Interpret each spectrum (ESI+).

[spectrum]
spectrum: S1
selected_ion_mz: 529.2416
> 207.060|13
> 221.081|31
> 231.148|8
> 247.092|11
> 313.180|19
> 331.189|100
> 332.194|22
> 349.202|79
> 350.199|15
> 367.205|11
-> Best ion formula, uncertain: C29H37O9+. tR 7.1 min.

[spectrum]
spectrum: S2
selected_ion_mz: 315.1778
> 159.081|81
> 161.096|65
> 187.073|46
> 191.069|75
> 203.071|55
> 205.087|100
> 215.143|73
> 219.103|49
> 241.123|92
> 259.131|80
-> Likely calcium adduct ion: CaC13H32O4Na+. tR 13.2 min.

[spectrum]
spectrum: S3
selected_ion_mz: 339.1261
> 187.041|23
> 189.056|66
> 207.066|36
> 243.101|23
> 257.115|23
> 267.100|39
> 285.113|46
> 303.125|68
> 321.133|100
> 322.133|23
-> Likely metal adduct ion. tR 7.3 min.

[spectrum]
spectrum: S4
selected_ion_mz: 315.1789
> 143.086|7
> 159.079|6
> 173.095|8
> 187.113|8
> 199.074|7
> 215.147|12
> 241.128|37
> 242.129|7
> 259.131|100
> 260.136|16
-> Likely calcium adduct ion: CaC13H32O4Na+. tR 16.1 min.

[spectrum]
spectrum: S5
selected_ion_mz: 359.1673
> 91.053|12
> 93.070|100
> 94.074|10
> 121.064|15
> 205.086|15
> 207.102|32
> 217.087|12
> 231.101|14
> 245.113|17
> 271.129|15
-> Likely calcium adduct ion: CaC17H32O3Cl+. tR 12.8 min.

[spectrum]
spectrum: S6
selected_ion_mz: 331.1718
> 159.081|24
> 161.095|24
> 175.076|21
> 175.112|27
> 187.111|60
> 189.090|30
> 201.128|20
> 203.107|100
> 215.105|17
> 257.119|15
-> Likely calcium adduct ion: CaC16H32O2Cl+. tR 14.1 min.

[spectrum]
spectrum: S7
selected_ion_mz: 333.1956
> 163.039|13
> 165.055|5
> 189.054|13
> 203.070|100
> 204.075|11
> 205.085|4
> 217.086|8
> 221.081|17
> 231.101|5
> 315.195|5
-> Likely metal adduct ion. tR 14.4 min.

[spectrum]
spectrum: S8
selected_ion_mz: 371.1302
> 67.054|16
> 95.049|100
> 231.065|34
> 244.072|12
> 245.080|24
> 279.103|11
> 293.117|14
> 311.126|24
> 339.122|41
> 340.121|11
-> Best ion formula, uncertain: C18H19N4O5+. tR 12.0 min.

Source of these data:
Organism or sample type: Eremophila complanata
Instrument: micrOTOF-Q II
This injection: phylogenetic clade: h14; setting: eremean; material: leaf extract
Data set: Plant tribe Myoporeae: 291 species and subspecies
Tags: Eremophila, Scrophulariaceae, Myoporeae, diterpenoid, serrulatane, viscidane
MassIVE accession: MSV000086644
